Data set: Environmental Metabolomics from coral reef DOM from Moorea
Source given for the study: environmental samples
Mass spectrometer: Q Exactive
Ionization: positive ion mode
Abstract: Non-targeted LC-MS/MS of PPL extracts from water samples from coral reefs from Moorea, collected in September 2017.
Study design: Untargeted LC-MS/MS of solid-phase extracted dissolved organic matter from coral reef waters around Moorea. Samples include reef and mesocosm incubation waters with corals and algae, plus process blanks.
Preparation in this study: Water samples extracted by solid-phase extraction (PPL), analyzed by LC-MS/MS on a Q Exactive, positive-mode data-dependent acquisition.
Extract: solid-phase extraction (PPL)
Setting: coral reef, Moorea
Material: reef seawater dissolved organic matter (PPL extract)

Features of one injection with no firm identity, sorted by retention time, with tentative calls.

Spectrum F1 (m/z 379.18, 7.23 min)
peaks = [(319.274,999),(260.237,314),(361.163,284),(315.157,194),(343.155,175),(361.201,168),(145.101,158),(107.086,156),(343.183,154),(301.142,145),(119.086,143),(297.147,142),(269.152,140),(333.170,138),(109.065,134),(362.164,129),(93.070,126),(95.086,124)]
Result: Low-mass fragments fit 145.101 C11H13+, 119.086 C9H11+, 109.065 C7H9O+, 107.086 C8H11+, 95.086 C7H11+, 93.070 C7H9+.

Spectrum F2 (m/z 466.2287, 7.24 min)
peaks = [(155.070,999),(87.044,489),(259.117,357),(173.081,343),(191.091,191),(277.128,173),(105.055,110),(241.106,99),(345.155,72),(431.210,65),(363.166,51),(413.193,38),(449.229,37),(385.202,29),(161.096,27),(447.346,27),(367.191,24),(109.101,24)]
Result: Low-mass fragments fit 173.081 C8H13O4+, 155.070 C8H11O3+, 105.055 C4H9O3+, 87.044 C4H7O2+.

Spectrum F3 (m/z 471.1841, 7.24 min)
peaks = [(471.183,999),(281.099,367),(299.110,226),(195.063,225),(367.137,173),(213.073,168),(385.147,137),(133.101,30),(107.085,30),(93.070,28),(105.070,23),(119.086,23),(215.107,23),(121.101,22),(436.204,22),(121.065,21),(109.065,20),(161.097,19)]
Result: Low-mass fragments fit 133.101 C10H13+, 121.101 C9H13+, 121.065 C8H9O+, 119.086 C9H11+, 109.065 C7H9O+, 107.085 C8H11+, 105.070 C8H9+, 93.070 C7H9+.

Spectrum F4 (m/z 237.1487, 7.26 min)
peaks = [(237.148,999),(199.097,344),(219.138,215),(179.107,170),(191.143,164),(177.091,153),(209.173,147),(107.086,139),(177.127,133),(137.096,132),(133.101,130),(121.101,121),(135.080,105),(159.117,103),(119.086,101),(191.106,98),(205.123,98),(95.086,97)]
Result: Low-mass fragments fit 159.117 C12H15+, 137.096 C9H13O+, 135.080 C9H11O+, 133.101 C10H13+, 121.101 C9H13+, 119.086 C9H11+, 107.086 C8H11+, 95.086 C7H11+.

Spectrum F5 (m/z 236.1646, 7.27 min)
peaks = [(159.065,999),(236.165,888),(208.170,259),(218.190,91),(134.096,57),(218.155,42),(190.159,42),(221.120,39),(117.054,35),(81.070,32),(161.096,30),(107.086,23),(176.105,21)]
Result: Low-mass fragments fit 134.096 C9H12N+.

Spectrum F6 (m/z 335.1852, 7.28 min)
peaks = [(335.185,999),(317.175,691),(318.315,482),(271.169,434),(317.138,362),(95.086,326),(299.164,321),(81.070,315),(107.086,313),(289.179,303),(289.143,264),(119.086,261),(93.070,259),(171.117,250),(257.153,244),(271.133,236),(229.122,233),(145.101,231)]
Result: Low-mass fragments fit 171.117 C13H15+, 145.101 C11H13+, 119.086 C9H11+, 107.086 C8H11+, 95.086 C7H11+, 93.070 C7H9+, 81.070 C6H9+.

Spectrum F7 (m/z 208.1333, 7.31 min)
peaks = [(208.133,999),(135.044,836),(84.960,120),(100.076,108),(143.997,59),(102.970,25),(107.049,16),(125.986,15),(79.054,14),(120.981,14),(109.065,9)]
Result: Low-mass fragments fit 100.076 C5H10NO+.

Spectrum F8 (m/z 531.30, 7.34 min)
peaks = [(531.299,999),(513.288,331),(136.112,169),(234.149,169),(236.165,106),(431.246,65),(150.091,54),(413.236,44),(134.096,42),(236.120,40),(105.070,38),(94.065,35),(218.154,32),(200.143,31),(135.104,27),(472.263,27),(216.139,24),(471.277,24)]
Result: Low-mass fragments fit 150.091 C9H12NO+, 136.112 C9H14N+, 134.096 C9H12N+, 105.070 C8H9+, 94.065 C6H8N+.

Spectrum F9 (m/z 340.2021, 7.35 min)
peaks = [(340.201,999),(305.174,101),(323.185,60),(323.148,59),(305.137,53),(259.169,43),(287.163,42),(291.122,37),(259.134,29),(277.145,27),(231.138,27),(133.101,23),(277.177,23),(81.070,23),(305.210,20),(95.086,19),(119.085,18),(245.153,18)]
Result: Low-mass fragments fit 133.101 C10H13+, 119.085 C9H11+, 95.086 C7H11+, 81.070 C6H9+.

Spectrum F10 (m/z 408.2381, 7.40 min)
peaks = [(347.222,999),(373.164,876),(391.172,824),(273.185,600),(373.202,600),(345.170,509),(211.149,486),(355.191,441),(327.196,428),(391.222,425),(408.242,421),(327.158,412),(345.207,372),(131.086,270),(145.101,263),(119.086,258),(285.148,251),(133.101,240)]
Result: Low-mass fragments fit 145.101 C11H13+, 133.101 C10H13+, 131.086 C10H11+, 119.086 C9H11+.

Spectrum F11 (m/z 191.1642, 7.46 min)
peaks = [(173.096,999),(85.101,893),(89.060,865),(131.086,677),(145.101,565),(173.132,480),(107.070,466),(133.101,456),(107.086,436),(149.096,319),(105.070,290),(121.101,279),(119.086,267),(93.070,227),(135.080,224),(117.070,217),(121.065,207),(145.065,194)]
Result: Low-mass fragments fit 107.070 C4H11O3+, 89.060 C4H9O2+, 85.101 C6H13+. Commonly read as 89.060 (polyethylene glycol unit), though other structures fit.

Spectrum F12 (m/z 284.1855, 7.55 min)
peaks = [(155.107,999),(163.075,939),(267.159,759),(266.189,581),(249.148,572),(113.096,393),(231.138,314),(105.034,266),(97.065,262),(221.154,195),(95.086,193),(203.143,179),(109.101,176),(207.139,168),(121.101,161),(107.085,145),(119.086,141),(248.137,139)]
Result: Low-mass fragments fit 155.107 C9H15O2+, 121.101 C9H13+, 119.086 C9H11+, 113.096 C7H13O+, 109.101 C8H13+, 107.085 C8H11+, 97.065 C6H9O+, 95.086 C7H11+.

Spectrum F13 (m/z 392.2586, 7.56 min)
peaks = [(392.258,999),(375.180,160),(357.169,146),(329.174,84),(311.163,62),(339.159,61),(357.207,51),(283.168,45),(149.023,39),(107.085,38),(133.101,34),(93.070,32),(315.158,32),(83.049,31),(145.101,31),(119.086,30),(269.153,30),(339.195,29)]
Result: Low-mass fragments fit 145.101 C11H13+, 133.101 C10H13+, 119.086 C9H11+, 107.085 C8H11+, 93.070 C7H9+, 83.049 C5H7O+.

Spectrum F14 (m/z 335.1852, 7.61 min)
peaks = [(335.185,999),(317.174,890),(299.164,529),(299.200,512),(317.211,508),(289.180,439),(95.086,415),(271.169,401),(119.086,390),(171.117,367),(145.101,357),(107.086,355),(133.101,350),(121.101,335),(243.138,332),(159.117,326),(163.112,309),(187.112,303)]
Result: Low-mass fragments fit 171.117 C13H15+, 163.112 C11H15O+, 159.117 C12H15+, 145.101 C11H13+, 133.101 C10H13+, 121.101 C9H13+, 119.086 C9H11+, 107.086 C8H11+, 95.086 C7H11+.

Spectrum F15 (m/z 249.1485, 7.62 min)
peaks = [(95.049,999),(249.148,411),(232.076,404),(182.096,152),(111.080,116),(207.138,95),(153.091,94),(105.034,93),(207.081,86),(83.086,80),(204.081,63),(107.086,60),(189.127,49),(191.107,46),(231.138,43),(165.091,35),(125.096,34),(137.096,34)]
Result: Low-mass fragments fit 153.091 C9H13O2+, 111.080 C7H11O+, 107.086 C8H11+, 95.049 C6H7O+, 83.086 C6H11+.
